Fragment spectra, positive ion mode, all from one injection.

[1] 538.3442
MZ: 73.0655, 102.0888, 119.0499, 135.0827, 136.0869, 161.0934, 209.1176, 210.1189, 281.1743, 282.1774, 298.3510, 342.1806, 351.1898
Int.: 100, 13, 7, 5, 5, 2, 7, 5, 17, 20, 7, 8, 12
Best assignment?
Likely formula C29H44O8 ([M+NH4]+, ion C29H48NO8+). This scan alone may not settle the call. Elutes at 13.4 min.
Annotated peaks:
- m/z 281.1743 C16H25O4+
- m/z 209.1176 C12H17O3+
- m/z 119.0499 C8H7O+
- m/z 73.0655 C4H9O+
Ranked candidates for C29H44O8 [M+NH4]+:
- COCC(C)OCC(O)COc1ccc(C(C)(C)c2ccc(OCC(O)COC(C)COC)cc2)cc1 (in silico) 16%
- none of these 84%

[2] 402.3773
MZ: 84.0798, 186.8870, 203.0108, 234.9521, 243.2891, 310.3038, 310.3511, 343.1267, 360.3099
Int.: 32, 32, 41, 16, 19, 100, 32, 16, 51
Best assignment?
The ion is C27H48NO+. This scan alone may not settle the call. Elutes at 13.6 min.

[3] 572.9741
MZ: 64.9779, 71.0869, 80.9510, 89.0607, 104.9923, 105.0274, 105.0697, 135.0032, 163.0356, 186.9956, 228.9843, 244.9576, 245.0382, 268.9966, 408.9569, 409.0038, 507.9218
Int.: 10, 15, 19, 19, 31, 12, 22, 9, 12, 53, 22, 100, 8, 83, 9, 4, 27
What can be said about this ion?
Probably not a sample metabolite as such: salt cluster ion, C12H18O12ClNa8+. This scan alone may not settle the call. Elutes at 13.9 min.

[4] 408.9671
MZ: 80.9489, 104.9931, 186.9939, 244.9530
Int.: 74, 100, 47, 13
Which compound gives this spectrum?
Probably not a sample metabolite as such: salt cluster ion, C8H12O8ClNa6+. Elutes at 13.9 min.

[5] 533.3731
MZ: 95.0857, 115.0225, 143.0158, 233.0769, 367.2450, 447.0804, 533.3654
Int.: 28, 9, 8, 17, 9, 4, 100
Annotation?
Ion formula probably C26H54NaO9+. This ion alone may not settle the call. Elutes at 13.4 min.
Annotated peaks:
- m/z 533.3654 C26H54NaO9+ precursor
- m/z 95.0857 C7H11+

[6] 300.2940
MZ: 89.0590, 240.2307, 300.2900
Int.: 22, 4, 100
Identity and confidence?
Likely formula C18H37NO2 ([M+H]+, ion C18H38NO2+). This scan alone may not settle the call. Elutes at 13.3 min.
Annotated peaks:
- m/z 300.2900 C18H38NO2+ precursor
- m/z 240.2307 C15H30NO+

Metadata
Acquired on: 6560 Q-TOF LC/MS
Study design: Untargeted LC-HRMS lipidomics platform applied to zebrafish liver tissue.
Run type: pooled QC
Title: Lipidomics of zebrafish liver tissues
